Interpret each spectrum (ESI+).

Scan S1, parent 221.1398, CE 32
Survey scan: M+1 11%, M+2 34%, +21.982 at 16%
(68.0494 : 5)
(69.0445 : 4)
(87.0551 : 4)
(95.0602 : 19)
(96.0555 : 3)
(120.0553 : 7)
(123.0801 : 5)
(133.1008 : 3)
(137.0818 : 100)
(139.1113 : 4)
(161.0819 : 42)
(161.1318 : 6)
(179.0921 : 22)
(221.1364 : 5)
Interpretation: Losses from the precursor: C3H6 to 179.0921. By mass alone: 161.1318 C12H17+, 95.0602 C5H7N2+, 68.0494 C4H6N+. Formula candidates: C11H17N4O+ 0.25. It comes off at 14.7 min.

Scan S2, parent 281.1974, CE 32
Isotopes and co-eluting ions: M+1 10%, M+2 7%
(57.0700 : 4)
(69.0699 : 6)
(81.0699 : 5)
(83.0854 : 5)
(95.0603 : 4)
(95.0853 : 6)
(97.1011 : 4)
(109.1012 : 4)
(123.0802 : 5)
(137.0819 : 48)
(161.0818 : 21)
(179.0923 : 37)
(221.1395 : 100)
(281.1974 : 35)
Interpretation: By mass alone: 95.0853 C7H11+, 83.0854 C6H11+, 81.0699 C6H9+, 69.0699 C5H9+. Formula candidates: C14H25N4O2+ 0.28. It comes off at 14.7 min.

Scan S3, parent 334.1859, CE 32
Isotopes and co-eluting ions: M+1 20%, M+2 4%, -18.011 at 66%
(69.0697 : 27) [C5H9+]
(81.0699 : 29) [C6H9+]
(95.0854 : 32) [C7H11+]
(97.0648 : 100) [C6H9O+]
(99.0441 : 26) [C5H7O2+]
(101.0595 : 77) [C5H9O2+]
(109.0647 : 29) [C7H9O+]
(111.0806 : 23) [C7H11O+]
(113.0591 : 49) [C6H9O2+]
(115.0754 : 34) [C6H11O2+]
(123.0803 : 34)
(131.0697 : 47) [C6H11O3+]
(169.0863 : 28) [C9H13O3+]
(334.1842 : 63) [C15H28NO7+ precursor]
Interpretation: Ion C15H28NO7+, likely [M+NH4]+ of C15H24O7; structure open. It comes off at 14.7 min.

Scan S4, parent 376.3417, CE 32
(57.0701 : 25) [C4H9+]
(67.0541 : 17) [C5H7+]
(71.0855 : 21) [C5H11+]
(72.0807 : 14)
(81.0699 : 23) [C6H9+]
(85.1012 : 14) [C6H13+]
(95.0854 : 28) [C7H11+]
(97.0649 : 14) [C6H9O+]
(104.1064 : 16)
(109.1013 : 13) [C8H13+]
(123.0806 : 12)
(267.2694 : 22) [C18H35O+]
(341.3048 : 100) [C21H41O3+]
(359.3145 : 24) [C21H43O4+]
Interpretation: Probably MG 18:0, C21H42O4, as [M+NH4]+. The spectrum may be mixed. It comes off at 14.7 min.

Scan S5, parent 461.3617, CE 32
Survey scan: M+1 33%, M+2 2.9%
(57.0700 : 84) [C4H9+]
(71.0854 : 79) [C5H11+]
(83.0854 : 4) [C6H11+]
(85.1010 : 100) [C6H13+]
(87.0914 : 4)
(99.1167 : 14) [C7H15+]
(141.1634 : 7) [C10H21+]
(149.0231 : 68) [C8H5O3+]
(155.1788 : 3)
(167.0339 : 3)
(300.9713 : 3)
(307.1894 : 4) [C18H27O4+]
(321.2048 : 3)
(461.3603 : 5) [C29H49O4+ precursor]
Interpretation: [M+H]+ of C29H48O4; a weak lead is CC(C)CCCCCCCCOC(=O)c1ccccc1C(=O)OCCCCCCCC(C)C or something close to it. It comes off at 14.7 min.
Candidates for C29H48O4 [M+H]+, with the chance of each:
CC(C)CCCCCCCCOC(=O)c1ccccc1C(=O)OCCCCCCCC(C)C 0.08
1-O-decyl 2-O-undecyl benzene-1,2-dicarboxylate, CCCCCCCCCCCOC(=O)c1ccccc1C(=O)OCCCCCCCCCC 0.08
CC(C)CCCCCCCCCCOC(=O)c1ccccc1C(=O)OCCCCCC(C)C 0.05
1-O-decyl 2-O-(9-methyldecyl) benzene-1,2-dicarboxylate, CCCCCCCCCCOC(=O)c1ccccc1C(=O)OCCCCCCCCC(C)C 0.04
2-O-(8-methylnonyl) 1-O-undecyl benzene-1,2-dicarboxylate, CCCCCCCCCCCOC(=O)c1ccccc1C(=O)OCCCCCCCC(C)C 0.03
other 0.72

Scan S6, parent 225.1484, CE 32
(67.0541 : 60) [C5H7+]
(69.0697 : 48) [C5H9+]
(81.0698 : 76) [C6H9+]
(93.0698 : 43) [C7H9+]
(95.0854 : 89) [C7H11+]
(109.0647 : 50) [C7H9O+]
(109.1009 : 73) [C8H13+]
(119.0855 : 53) [C9H11+]
(121.1010 : 42)
(123.0804 : 46)
(137.0959 : 46) [C9H13O+]
(179.1062 : 41) [C11H15O2+]
(207.1374 : 100) [C13H19O2+]
(225.1486 : 43) [C13H21O3+ precursor]
Interpretation: Ion C13H21O3+, likely [M+H]+ of C13H20O3; structure open. The spectrum may be mixed. It comes off at 14.7 min.

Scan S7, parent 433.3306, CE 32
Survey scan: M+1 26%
(57.0700 : 54) [C4H9+]
(59.0605 : 2)
(71.0854 : 100) [C5H11+]
(85.1011 : 75) [C6H13+]
(86.0964 : 2)
(87.0915 : 5)
(89.1068 : 3)
(99.1167 : 4) [C7H15+]
(127.1477 : 7) [C9H19+]
(141.1631 : 7) [C10H21+]
(149.0230 : 67) [C8H5O3+]
(167.0335 : 3)
(307.1873 : 3)
(433.3304 : 3) [C27H45O4+ precursor]
Interpretation: Ion C27H45O4+, likely [M+H]+ of C27H44O4; structure open. It comes off at 14.7 min.
Candidates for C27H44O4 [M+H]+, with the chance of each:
CC(C)CCCCCCCOC(=O)c1ccccc1C(=O)OCCCCCCC(C)C 0.14
2-O-decyl 1-O-nonyl benzene-1,2-dicarboxylate, CCCCCCCCCCOC(=O)c1ccccc1C(=O)OCCCCCCCCC 0.09
other 0.77

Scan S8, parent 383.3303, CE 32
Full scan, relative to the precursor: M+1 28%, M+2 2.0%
(67.0542 : 2) [C5H7+]
(69.0697 : 3) [C5H9+]
(81.0698 : 15) [C6H9+]
(83.0854 : 3) [C6H11+]
(93.0697 : 2) [C7H9+]
(95.0853 : 6) [C7H11+]
(107.0489 : 2) [C7H7O+]
(109.1010 : 3) [C8H13+]
(121.1005 : 2)
(123.0800 : 2)
(135.1163 : 2) [C10H15+]
(175.1109 : 2) [C12H15O+]
(247.2408 : 2) [C18H31+]
(383.3301 : 100) [C27H43O+ precursor]
Interpretation: [M+H]+ of C27H42O; a weak lead is 3,5-cholestadien-7-one, CC(C)CCCC(C)C1CCC2C3C(=O)C=C4C=CCCC4(C)C3CCC12C or something close to it. Likely class: Steroids and steroid derivatives. It comes off at 14.7 min.
Candidates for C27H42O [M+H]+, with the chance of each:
3,5-cholestadien-7-one, CC(C)CCCC(C)C1CCC2C3C(=O)C=C4C=CCCC4(C)C3CCC12C 0.41
CC(C)CCCC(C)C1CCC2C3=CC=C4CC(=O)CCC4(C)C3CCC21C 0.20
CC(C)CCCC(C)C1CCC2C3=CC(=O)C4CC=CCC4(C)C3CCC21C 0.06
other 0.33

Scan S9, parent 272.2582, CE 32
(57.0700 : 47) [C4H9+]
(69.0698 : 51) [C5H9+]
(81.0698 : 43) [C6H9+]
(83.0854 : 40) [C6H11+]
(95.0853 : 42) [C7H11+]
(97.0648 : 39) [C6H9O+]
(109.1010 : 35) [C8H13+]
(111.0439 : 81)
(121.1009 : 55)
(167.1061 : 59)
(219.2108 : 65) [C16H27+]
(237.2209 : 77) [C16H29O+]
(255.1228 : 100)
(255.2314 : 81) [C16H31O2+]
Interpretation: Ion C16H34NO2+, likely [M+NH4]+ of C16H30O2; structure open. The spectrum may be mixed. It comes off at 14.7 min.

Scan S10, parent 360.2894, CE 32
(57.0699 : 50) [C4H9+]
(67.0540 : 47) [C5H7+]
(71.0855 : 45) [C5H11+]
(81.0697 : 54) [C6H9+]
(93.0697 : 35) [C7H9+]
(95.0855 : 61) [C7H11+]
(97.0643 : 38) [C6H9O+]
(105.0696 : 31) [C8H9+]
(109.1009 : 35) [C8H13+]
(119.0851 : 32) [C9H11+]
(121.1009 : 29)
(131.0849 : 32) [C10H11+]
(268.2706 : 28)
(342.3077 : 100)
Interpretation: Ion formula probably C23H38NO2+. The call may need more than this one scan. The spectrum may be mixed. It comes off at 14.7 min.
Candidates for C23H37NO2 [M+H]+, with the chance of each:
CC(C)(C)c1cc(CCC(=O)NC2CCCCC2)cc(C(C)(C)C)c1O 0.45
other 0.55

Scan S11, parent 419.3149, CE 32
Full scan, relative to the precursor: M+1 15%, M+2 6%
(57.0699 : 44) [C4H9+]
(71.0854 : 100) [C5H11+]
(72.0810 : 4)
(85.0761 : 4)
(85.1010 : 60) [C6H13+]
(87.0919 : 4)
(89.1073 : 3)
(95.0854 : 3)
(104.1069 : 4)
(127.1482 : 9) [C9H19+]
(149.0230 : 71) [C8H5O3+]
(167.0339 : 3)
(217.0348 : 4)
(293.1733 : 3)
Interpretation: Ion C26H43O4+, likely [M+H]+ of C26H42O4; structure open. Likely class: Benzene and substituted derivatives. It comes off at 14.7 min.
Candidates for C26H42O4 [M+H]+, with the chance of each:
Diisononyl phthalate, CC(C)CCCCCCOC(=O)c1ccccc1C(=O)OCCCCCCC(C)C 0.30
Bis(3,5,5-trimethylhexyl) phthalate, CC(CCOC(=O)c1ccccc1C(=O)OCCC(C)CC(C)(C)C)CC(C)(C)C 0.05
bis(2,4-dimethylheptyl) benzene-1,2-dicarboxylate, CCCC(C)CC(C)COC(=O)c1ccccc1C(=O)OCC(C)CC(C)CCC 0.03
other 0.62

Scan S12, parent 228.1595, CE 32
(67.0542 : 41) [C5H7+]
(69.0698 : 40) [C5H9+]
(71.0490 : 32) [C4H7O+]
(81.0698 : 44) [C6H9+]
(95.0489 : 40) [C6H7O+]
(95.0854 : 77) [C7H11+]
(105.0697 : 33) [C8H9+]
(109.1010 : 37) [C8H13+]
(133.1009 : 38) [C10H13+]
(141.0000 : 100)
(147.1165 : 79) [C11H15+]
(170.0268 : 88)
(175.1119 : 35) [C12H15O+]
(193.1220 : 39) [C12H17O2+]
Interpretation: Ion formula C12H22NO3+; adduct and structure open. The spectrum may be mixed. It comes off at 14.7 min.

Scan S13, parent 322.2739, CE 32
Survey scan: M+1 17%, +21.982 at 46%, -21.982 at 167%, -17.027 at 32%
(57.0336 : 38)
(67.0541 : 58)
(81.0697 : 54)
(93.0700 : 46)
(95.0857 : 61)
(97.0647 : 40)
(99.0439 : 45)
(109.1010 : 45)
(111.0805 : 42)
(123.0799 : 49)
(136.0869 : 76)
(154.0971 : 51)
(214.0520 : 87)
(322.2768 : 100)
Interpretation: By mass alone: 109.1010 C8H13+, 95.0857 C7H11+, 93.0700 C7H9+, 81.0697 C6H9+, 67.0541 C5H7+, 57.0336 C3H5O+. It comes off at 14.8 min.

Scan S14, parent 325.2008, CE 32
(69.0698 : 38) [C5H9+]
(81.0698 : 33) [C6H9+]
(83.0853 : 31) [C6H11+]
(93.0696 : 26) [C7H9+]
(95.0853 : 38) [C7H11+]
(109.0645 : 37) [C7H9O+]
(109.1011 : 50) [C8H13+]
(121.1009 : 58)
(123.0801 : 100)
(139.1107 : 32) [C9H15O+]
(163.1113 : 33) [C11H15O+]
(169.0856 : 44) [C9H13O3+]
(267.1581 : 81) [C15H23O4+]
(293.2102 : 39)
Interpretation: Ion C18H29O5+, likely [M+H]+ of C18H28O5; structure open. The spectrum may be mixed. It comes off at 14.8 min.

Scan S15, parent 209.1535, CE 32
(81.0699 : 24) [C6H9+]
(93.0698 : 27) [C7H9+]
(95.0853 : 19) [C7H11+]
(107.0854 : 24) [C8H11+]
(121.1010 : 21)
(123.1166 : 35)
(125.0819 : 100)
(133.1009 : 31) [C10H13+]
(151.1113 : 21) [C10H15O+]
(165.1271 : 23) [C11H17O+]
(167.0926 : 41)
(173.1322 : 23) [C13H17+]
(191.1428 : 25) [C13H19O+]
(209.1554 : 37) [C13H21O2+ precursor]
Interpretation: Ion formula C13H21O2+; adduct and structure open. The spectrum may be mixed. It comes off at 14.8 min.

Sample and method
Organism: Mus musculus
Acquired on: Thermo Q Exactive HF hybrid Orbitrap
Medium: standard chow diet
Material: liver
Project: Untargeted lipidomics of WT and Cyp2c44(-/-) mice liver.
